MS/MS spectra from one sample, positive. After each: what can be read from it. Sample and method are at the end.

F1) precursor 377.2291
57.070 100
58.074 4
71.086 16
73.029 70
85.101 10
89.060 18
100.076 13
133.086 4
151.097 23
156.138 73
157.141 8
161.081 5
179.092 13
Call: Tentative formulas, best first: C17H33N2O7+ 0.21. By mass alone: 89.060 C4H9O2+, 85.101 C6H13+, 73.029 C3H5O2+, 71.086 C5H11+, 57.070 C4H9+. Possible markers: 89.060 (polyethylene glycol unit). RT = 5.7 min

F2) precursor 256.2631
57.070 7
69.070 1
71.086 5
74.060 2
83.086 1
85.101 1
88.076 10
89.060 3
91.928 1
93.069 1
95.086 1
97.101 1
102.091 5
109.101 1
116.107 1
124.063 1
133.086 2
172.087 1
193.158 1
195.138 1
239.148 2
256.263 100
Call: Likely Palmitamide, CCCCCCCCCCCCCCCC(N)=O or a close isomer (C16H33NO, [M+H]+). Likely class: Fatty Acyls. RT = 5.6 min.
Possible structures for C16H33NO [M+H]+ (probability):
Palmitamide, CCCCCCCCCCCCCCCC(N)=O, p=0.84
something else, p=0.16
Peak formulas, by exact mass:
57.070 = C4H9+ (C12H25NO lost)
69.070 = C5H9+ (C11H25NO lost)
71.086 = C5H11+ (C11H23NO lost)
74.060 = C3H8NO+ (C13H26 lost)
83.086 = C6H11+ (C10H23NO lost)
85.101 = C6H13+ (C10H21NO lost)
88.076 = C4H10NO+ (C12H24 lost)
93.069 = C7H9+ (C9H25NO lost)
95.086 = C7H11+ (C9H23NO lost)
97.101 = C7H13+ (C9H21NO lost)
102.091 = C5H12NO+ (C11H22 lost)
109.101 = C8H13+ (C8H21NO lost)
116.107 = C6H14NO+ (C10H20 lost)
256.263 = C16H34NO+ precursor

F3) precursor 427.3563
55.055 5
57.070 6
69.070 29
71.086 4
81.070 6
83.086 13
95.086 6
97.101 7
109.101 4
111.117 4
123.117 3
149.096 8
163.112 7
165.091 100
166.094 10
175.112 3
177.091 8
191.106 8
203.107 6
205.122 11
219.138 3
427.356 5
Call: Likely formula C29H46O2 ([M+H]+, ion C29H47O2+). RT = 5.7 min.
Possible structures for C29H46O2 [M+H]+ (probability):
CC(C)=CCCC(C)=CCCC(C)CCCC1(C)CCc2c(C)c(O)c(C)c(C)c2O1, p=0.49
something else, p=0.51
Peak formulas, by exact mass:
55.055 = C4H7+
57.070 = C4H9+
69.070 = C5H9+
81.070 = C6H9+
83.086 = C6H11+
95.086 = C7H11+
97.101 = C7H13+
109.101 = C8H13+
111.117 = C8H15+
149.096 = C10H13O+
163.112 = C11H15O+
165.091 = C10H13O2+
177.091 = C11H13O2+
191.106 = C12H15O2+
203.107 = C13H15O2+
205.122 = C13H17O2+
427.356 = C29H47O2+ precursor

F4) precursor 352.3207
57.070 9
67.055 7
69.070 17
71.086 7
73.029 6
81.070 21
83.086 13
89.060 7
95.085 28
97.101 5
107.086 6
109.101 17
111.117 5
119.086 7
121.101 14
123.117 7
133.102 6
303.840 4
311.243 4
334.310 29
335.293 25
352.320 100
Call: Likely formula C22H41NO2 ([M+H]+, ion C22H42NO2+). RT = 5.6 min.
Peak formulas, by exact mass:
57.070 = C4H9+
67.055 = C5H7+
69.070 = C5H9+
71.086 = C5H11+
73.029 = C3H5O2+
81.070 = C6H9+
83.086 = C6H11+
95.085 = C7H11+
97.101 = C7H13+
107.086 = C8H11+
109.101 = C8H13+
111.117 = C8H15+
119.086 = C9H11+
123.117 = C9H15+
133.102 = C10H13+
334.310 = C22H40NO+ (H2O lost)
335.293 = C22H39O2+ (NH3 lost)
352.320 = C22H42NO2+ precursor

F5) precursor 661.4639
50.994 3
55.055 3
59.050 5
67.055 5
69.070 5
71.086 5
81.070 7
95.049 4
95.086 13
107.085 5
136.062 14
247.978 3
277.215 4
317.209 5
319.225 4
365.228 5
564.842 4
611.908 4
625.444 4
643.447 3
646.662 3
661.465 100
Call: Ion formula probably C37H66NaO8+. This ion alone may not settle the call. RT = 5.6 min.
Peak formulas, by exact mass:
55.055 = C4H7+
59.050 = C3H7O+
67.055 = C5H7+
69.070 = C5H9+
71.086 = C5H11+
81.070 = C6H9+
95.049 = C6H7O+
95.086 = C7H11+
107.085 = C8H11+
317.209 = C18H30NaO3+
365.228 = C19H34NaO5+
661.465 = C37H66NaO8+ precursor

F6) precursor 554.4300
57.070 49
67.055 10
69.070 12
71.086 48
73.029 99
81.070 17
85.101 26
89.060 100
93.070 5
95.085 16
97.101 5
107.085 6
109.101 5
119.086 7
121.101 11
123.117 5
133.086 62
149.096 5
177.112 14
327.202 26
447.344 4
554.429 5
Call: Ion formula probably C28H60NO9+. A better scan would help confirm this. RT = 5.6 min.
Possible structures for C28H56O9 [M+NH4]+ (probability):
CCCCCCCCCCCCCC(=O)OCCOCCOCCOCCOCCOCCOCCO, p=0.14
something else, p=0.86
Peak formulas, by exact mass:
57.070 = C4H9+
67.055 = C5H7+
69.070 = C5H9+
71.086 = C5H11+
73.029 = C3H5O2+
81.070 = C6H9+
85.101 = C6H13+
89.060 = C4H9O2+
93.070 = C7H9+
95.085 = C7H11+
97.101 = C7H13+
107.085 = C8H11+
109.101 = C8H13+
119.086 = C9H11+
123.117 = C9H15+
133.086 = C6H13O3+
149.096 = C10H13O+
177.112 = C8H17O4+
327.202 = C14H31O8+
554.429 = C28H60NO9+ precursor

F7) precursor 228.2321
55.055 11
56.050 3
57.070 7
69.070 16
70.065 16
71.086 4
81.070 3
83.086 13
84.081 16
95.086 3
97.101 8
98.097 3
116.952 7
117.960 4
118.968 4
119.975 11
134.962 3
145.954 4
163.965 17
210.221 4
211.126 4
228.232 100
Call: Likely formula C14H29NO ([M+H]+, ion C14H30NO+). RT = 5.7 min.
Peak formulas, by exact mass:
55.055 = C4H7+ (C10H23NO lost)
56.050 = C3H6N+ (C11H24O lost)
57.070 = C4H9+ (C10H21NO lost)
69.070 = C5H9+ (C9H21NO lost)
70.065 = C4H8N+ (C10H22O lost)
71.086 = C5H11+ (C9H19NO lost)
81.070 = C6H9+ (C8H21NO lost)
83.086 = C6H11+ (C8H19NO lost)
84.081 = C5H10N+ (C9H20O lost)
95.086 = C7H11+ (C7H19NO lost)
97.101 = C7H13+ (C7H17NO lost)
98.097 = C6H12N+ (C8H18O lost)
210.221 = C14H28N+ (H2O lost)
228.232 = C14H30NO+ precursor

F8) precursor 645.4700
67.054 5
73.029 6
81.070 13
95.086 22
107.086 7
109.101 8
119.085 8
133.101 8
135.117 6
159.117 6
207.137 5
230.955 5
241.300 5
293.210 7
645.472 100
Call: Ion formula probably C37H66NaO7+. RT = 5.6 min.
Possible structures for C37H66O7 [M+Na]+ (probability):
Bullatacin, CCCCCCCCCCC(O)C1CCC(C2CCC(C(O)CCCCCCCCCCC(O)CC3=CC(C)OC3=O)O2)O1, p=0.17
Squamocin, CCCCCCC(O)CCCC(O)C1CCC(C2CCC(C(O)CCCCCCCCCCCCC3=CC(C)OC3=O)O2)O1, p=0.04
something else, p=0.79
Peak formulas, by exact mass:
67.054 = C5H7+
73.029 = C3H5O2+
81.070 = C6H9+
95.086 = C7H11+
107.086 = C8H11+
109.101 = C8H13+
119.085 = C9H11+
133.101 = C10H13+
135.117 = C10H15+
159.117 = C12H15+
645.472 = C37H66NaO7+ precursor

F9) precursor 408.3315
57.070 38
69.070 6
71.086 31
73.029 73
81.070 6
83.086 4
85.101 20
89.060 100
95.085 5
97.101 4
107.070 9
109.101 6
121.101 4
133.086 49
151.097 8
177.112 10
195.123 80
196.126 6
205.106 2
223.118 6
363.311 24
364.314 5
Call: Tentatively 2-[2-[2-(2-dodecoxyethoxy)ethoxy]ethoxy]ethyl formate, CCCCCCCCCCCCOCCOCCOCCOCCOC=O or a related isomer (C21H42O6, [M+NH4]+). RT = 5.6 min.
Possible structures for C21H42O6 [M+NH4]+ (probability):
2-[2-[2-(2-dodecoxyethoxy)ethoxy]ethoxy]ethyl formate, CCCCCCCCCCCCOCCOCCOCCOCCOC=O, p=0.69
something else, p=0.31
Peak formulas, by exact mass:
57.070 = C4H9+
69.070 = C5H9+
71.086 = C5H11+
73.029 = C3H5O2+
81.070 = C6H9+
83.086 = C6H11+
85.101 = C6H13+
95.085 = C7H11+
97.101 = C7H13+
107.070 = C4H11O3+
109.101 = C8H13+
151.097 = C6H15O4+
195.123 = C8H19O5+
223.118 = C9H19O6+ (C12H27N lost)
363.311 = C20H43O5+ (CH3NO lost)

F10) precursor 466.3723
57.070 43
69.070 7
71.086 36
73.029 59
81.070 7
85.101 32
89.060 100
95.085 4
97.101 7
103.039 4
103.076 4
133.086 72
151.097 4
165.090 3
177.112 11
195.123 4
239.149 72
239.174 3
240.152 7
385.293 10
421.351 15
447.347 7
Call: Likely formula C24H48O7 ([M+NH4]+, ion C24H52NO7+). A better scan would help confirm this. RT = 5.7 min.
Possible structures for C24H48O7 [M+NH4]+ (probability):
CCCCCCCCCCCCCC(=O)OCCOCCOCCOCCOCCO, p=0.06
CCCCCCCCCCCCCOCCOCCOCCOCCOCCOC=O (in silico), p=0.05
CCCCCCCCCCCCOCCOCCOCCOCCOCCOC(C)=O, p=0.03
something else, p=0.86
Peak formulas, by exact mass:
57.070 = C4H9+
69.070 = C5H9+
71.086 = C5H11+
73.029 = C3H5O2+
81.070 = C6H9+
85.101 = C6H13+
95.085 = C7H11+
97.101 = C7H13+
239.149 = C10H23O6+
385.293 = C22H41O5+ (C2H11NO2 lost)
421.351 = C23H49O6+ (CH3NO lost)

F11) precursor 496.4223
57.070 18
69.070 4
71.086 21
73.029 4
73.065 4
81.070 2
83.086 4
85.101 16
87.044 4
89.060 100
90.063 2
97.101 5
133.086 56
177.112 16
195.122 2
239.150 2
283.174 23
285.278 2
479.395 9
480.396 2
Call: Tentatively 3,6,9,12,15,18-Hexaoxadotriacontan-1-ol, CCCCCCCCCCCCCCOCCOCCOCCOCCOCCOCCO or a related isomer (C26H54O7, [M+NH4]+). RT = 5.7 min.
Possible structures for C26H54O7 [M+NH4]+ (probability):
3,6,9,12,15,18-Hexaoxadotriacontan-1-ol, CCCCCCCCCCCCCCOCCOCCOCCOCCOCCOCCO, p=0.58
something else, p=0.42
Peak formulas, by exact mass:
57.070 = C4H9+
69.070 = C5H9+
71.086 = C5H11+
73.065 = C4H9O+
85.101 = C6H13+
97.101 = C7H13+
283.174 = C12H27O7+
479.395 = C26H55O7+ (NH3 lost)

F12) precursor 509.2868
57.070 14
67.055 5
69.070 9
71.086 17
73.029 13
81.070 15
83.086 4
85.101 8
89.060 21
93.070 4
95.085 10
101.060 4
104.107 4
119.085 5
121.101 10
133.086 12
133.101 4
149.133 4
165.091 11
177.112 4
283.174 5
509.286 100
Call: Likely formula C29H42O6 ([M+Na]+, ion C29H42NaO6+). This ion alone may not settle the call. RT = 5.6 min.
Peak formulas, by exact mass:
57.070 = C4H9+
67.055 = C5H7+
69.070 = C5H9+
71.086 = C5H11+
73.029 = C3H5O2+
81.070 = C6H9+
83.086 = C6H11+
85.101 = C6H13+
93.070 = C7H9+
95.085 = C7H11+
101.060 = C5H9O2+
119.085 = C9H11+
133.101 = C10H13+
149.133 = C11H17+
165.091 = C10H13O2+
509.286 = C29H42NaO6+ precursor

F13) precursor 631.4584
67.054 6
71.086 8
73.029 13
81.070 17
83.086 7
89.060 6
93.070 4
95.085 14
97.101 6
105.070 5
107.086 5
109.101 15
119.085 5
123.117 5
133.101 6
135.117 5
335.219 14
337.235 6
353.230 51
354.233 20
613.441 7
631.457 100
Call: Likely formula C36H64O7 ([M+Na]+, ion C36H64NaO7+). A better scan would help confirm this. RT = 5.6 min.
Peak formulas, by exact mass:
67.054 = C5H7+
71.086 = C5H11+
73.029 = C3H5O2+
81.070 = C6H9+
83.086 = C6H11+
93.070 = C7H9+
95.085 = C7H11+
97.101 = C7H13+
105.070 = C8H9+
107.086 = C8H11+
109.101 = C8H13+
119.085 = C9H11+
123.117 = C9H15+
133.101 = C10H13+
135.117 = C10H15+
335.219 = C18H32NaO4+
613.441 = C36H62NaO6+ (H2O lost)
631.457 = C36H64NaO7+ precursor

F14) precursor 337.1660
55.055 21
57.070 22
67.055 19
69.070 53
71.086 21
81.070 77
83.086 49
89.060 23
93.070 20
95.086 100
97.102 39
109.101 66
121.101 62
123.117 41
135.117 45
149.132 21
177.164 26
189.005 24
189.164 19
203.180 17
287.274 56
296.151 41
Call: Tentative formulas, best first: C19H21N4O2+ 0.27. By mass alone: 149.132 C11H17+, 135.117 C10H15+, 123.117 C9H15+, 109.101 C8H13+, 97.102 C7H13+, 95.086 C7H11+, 93.070 C7H9+, 89.060 C4H9O2+, 83.086 C6H11+, 81.070 C6H9+, 71.086 C5H11+, 69.070 C5H9+, 67.055 C5H7+, 57.070 C4H9+, 55.055 C4H7+. Possible markers: 89.060 (polyethylene glycol unit). RT = 5.7 min

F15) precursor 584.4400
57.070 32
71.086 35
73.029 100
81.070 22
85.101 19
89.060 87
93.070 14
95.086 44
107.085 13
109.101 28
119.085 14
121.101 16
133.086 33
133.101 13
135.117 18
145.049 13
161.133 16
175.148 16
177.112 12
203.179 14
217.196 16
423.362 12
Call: Likely formula C29H58O10 ([M+NH4]+, ion C29H62NO10+). Likely class: Carboxylic acids and derivatives. A better scan would help confirm this. RT = 5.6 min.
Possible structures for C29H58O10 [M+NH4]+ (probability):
CCCCCCCCCCCC1OCC(COCCOCCOCCOCCOCCOCCOCCO)O1, p=0.06
CCCCCCCCCCCCOCCOCCOCCOCCOCCOCCOCCOCCOC=O (in silico), p=0.05
CCCCCCCCCCOCCOCCOCCOCCOCCOCCOCCOCCC(=O)OCC, p=0.03
something else, p=0.86
Peak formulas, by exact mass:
57.070 = C4H9+
71.086 = C5H11+
73.029 = C3H5O2+
81.070 = C6H9+
85.101 = C6H13+
89.060 = C4H9O2+
93.070 = C7H9+
95.086 = C7H11+
107.085 = C8H11+
109.101 = C8H13+
119.085 = C9H11+
133.086 = C6H13O3+
133.101 = C10H13+
135.117 = C10H15+
145.049 = C6H9O4+
161.133 = C12H17+
175.148 = C13H19+
177.112 = C8H17O4+
203.179 = C15H23+
217.196 = C16H25+

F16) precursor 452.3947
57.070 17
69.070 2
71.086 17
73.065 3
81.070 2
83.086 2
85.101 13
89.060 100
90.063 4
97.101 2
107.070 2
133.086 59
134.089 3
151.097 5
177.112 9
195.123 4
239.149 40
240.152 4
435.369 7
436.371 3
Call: Tentatively CCCCCCCCCCCCCCOCCOCCOCCOCCOCCO or a related isomer (C24H50O6, [M+NH4]+). RT = 5.7 min.
Possible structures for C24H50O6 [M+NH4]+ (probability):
CCCCCCCCCCCCCCOCCOCCOCCOCCOCCO, p=0.55
something else, p=0.45
Peak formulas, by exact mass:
57.070 = C4H9+
71.086 = C5H11+
85.101 = C6H13+
151.097 = C6H15O4+
239.149 = C10H23O6+
435.369 = C24H51O6+ (NH3 lost)

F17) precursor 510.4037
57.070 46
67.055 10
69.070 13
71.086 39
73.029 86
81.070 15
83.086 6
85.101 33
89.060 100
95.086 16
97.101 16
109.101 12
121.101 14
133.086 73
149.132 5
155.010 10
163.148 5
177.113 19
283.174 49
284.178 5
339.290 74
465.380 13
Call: Ion formula probably C26H56NO8+. RT = 5.7 min.
Peak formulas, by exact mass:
57.070 = C4H9+
67.055 = C5H7+
69.070 = C5H9+
71.086 = C5H11+
73.029 = C3H5O2+
81.070 = C6H9+
83.086 = C6H11+
85.101 = C6H13+
89.060 = C4H9O2+
95.086 = C7H11+
97.101 = C7H13+
109.101 = C8H13+
133.086 = C6H13O3+
149.132 = C11H17+
163.148 = C12H19+
177.113 = C8H17O4+
283.174 = C12H27O7+
465.380 = C25H53O7+ (CH3NO lost)

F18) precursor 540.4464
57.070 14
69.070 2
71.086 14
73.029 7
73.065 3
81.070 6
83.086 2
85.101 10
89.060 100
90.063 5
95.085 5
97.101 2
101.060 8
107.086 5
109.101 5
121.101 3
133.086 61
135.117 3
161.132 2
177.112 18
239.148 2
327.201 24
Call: Tentatively CCCCCCCCCCCCCCOCCOCCOCCOCCOCCOCCOCCO or a related isomer (C28H58O8, [M+NH4]+). RT = 5.7 min.
Possible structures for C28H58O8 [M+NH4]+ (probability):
CCCCCCCCCCCCCCOCCOCCOCCOCCOCCOCCOCCO, p=0.57
something else, p=0.43
Peak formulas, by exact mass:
57.070 = C4H9+
71.086 = C5H11+
73.029 = C3H5O2+
81.070 = C6H9+
85.101 = C6H13+
95.085 = C7H11+
101.060 = C5H9O2+
107.086 = C8H11+
109.101 = C8H13+
327.201 = C14H31O8+

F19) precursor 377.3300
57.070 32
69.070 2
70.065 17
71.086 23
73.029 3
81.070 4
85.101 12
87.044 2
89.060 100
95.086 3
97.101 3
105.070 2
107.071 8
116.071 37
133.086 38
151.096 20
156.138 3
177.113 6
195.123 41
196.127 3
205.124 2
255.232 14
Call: By mass alone: 116.071 C5H10NO2+, 107.071 C4H11O3+, 89.060 C4H9O2+, 85.101 C6H13+, 71.086 C5H11+, 70.065 C4H8N+, 57.070 C4H9+. Possible markers: 89.060 (polyethylene glycol unit), 70.065 (proline immonium). RT = 5.6 min

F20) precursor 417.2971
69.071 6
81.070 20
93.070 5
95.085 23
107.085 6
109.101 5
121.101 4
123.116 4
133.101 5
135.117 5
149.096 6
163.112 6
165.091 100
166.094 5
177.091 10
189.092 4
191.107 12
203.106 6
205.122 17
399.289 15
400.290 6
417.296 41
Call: Likely formula C26H40O4 ([M+H]+, ion C26H41O4+). RT = 5.6 min.
Peak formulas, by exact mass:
69.071 = C5H9+
81.070 = C6H9+
93.070 = C7H9+
95.085 = C7H11+
107.085 = C8H11+
109.101 = C8H13+
133.101 = C10H13+
135.117 = C10H15+
149.096 = C10H13O+
163.112 = C11H15O+
165.091 = C10H13O2+
177.091 = C11H13O2+
189.092 = C12H13O2+
191.107 = C12H15O2+
203.106 = C13H15O2+
205.122 = C13H17O2+
399.289 = C26H39O3+ (H2O lost)
417.296 = C26H41O4+ precursor

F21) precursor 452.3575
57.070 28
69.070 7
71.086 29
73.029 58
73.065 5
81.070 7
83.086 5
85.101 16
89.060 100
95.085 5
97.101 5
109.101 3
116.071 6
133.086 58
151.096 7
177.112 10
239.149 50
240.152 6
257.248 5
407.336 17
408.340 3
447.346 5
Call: Likely formula C23H46O7 ([M+NH4]+, ion C23H50NO7+). Likely class: Carboxylic acids and derivatives. RT = 5.6 min.
Possible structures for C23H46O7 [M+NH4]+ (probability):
CCCCCCCCCCCCOCCOCCOCCOCCOCCOC=O (in silico), p=0.09
C=CCCCCCCCCCOCCOCCOCCOCCOCCOCCO, p=0.07
something else, p=0.84
Peak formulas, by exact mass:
57.070 = C4H9+
69.070 = C5H9+
71.086 = C5H11+
73.029 = C3H5O2+
73.065 = C4H9O+
81.070 = C6H9+
83.086 = C6H11+
85.101 = C6H13+
89.060 = C4H9O2+
95.085 = C7H11+
97.101 = C7H13+
133.086 = C6H13O3+
151.096 = C6H15O4+
177.112 = C8H17O4+
239.149 = C10H23O6+
257.248 = C16H33O2+ (C7H17NO5 lost)
407.336 = C22H47O6+ (CH3NO lost)

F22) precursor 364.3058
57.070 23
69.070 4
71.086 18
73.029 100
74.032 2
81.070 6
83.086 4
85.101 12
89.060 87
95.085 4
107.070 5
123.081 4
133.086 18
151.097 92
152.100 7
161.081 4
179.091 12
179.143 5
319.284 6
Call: Likely 2-[2-(2-dodecoxyethoxy)ethoxy]ethyl formate, CCCCCCCCCCCCOCCOCCOCCOC=O or a close isomer (C19H38O5, [M+NH4]+). RT = 5.7 min.
Possible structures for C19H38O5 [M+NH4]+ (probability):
2-[2-(2-dodecoxyethoxy)ethoxy]ethyl formate, CCCCCCCCCCCCOCCOCCOCCOC=O, p=0.71
something else, p=0.29
Peak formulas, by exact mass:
57.070 = C4H9+
69.070 = C5H9+
71.086 = C5H11+
73.029 = C3H5O2+
81.070 = C6H9+
85.101 = C6H13+
95.085 = C7H11+
107.070 = C4H11O3+
151.097 = C6H15O4+
179.091 = C7H15O5+ (C12H27N lost)
179.143 = C12H19O+ (C7H23NO4 lost)
319.284 = C18H39O4+ (CH3NO lost)

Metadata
Organism: Mus musculus
Instrument: Q Exactive
Preparation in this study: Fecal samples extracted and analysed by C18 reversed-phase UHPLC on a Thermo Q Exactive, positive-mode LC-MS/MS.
This injection: time: before sleep disruption; medium: regular chow diet; strain: C57BL/6N; treatment: sleep disruption; material: feces; method: C18 RP UHPLC, Q Exactive, positive mode; latitude and longitude as deposited: 42.06 N, 87.67 W
Data set: ONR MouseStudy
Keywords: Sleep Disruption
